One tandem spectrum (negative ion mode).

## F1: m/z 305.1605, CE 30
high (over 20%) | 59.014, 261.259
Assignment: Best ion formula, uncertain: C14H25O7-. This scan alone may not settle the call. The spectrum may be mixed. tR 4.5 min.
Annotated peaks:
m/z 59.014 C2H3O2-

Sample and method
Sample origin: Caenorhabditis elegans
MS platform: Thermo Orbitrap ID-X Tribrid
Study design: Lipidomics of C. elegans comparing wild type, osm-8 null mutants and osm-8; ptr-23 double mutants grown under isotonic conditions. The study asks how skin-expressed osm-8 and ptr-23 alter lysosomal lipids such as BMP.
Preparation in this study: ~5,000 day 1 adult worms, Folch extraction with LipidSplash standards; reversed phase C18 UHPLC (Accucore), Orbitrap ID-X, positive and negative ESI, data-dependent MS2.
Sample: genotype: osm-8(dr170) ptr-23(dr180) double mutant; medium: NGM plates with OP50, 51 mM NaCl; material: whole worms (day 1 adults); method: negative mode lipidomics, C18; time: day 1 adult
Data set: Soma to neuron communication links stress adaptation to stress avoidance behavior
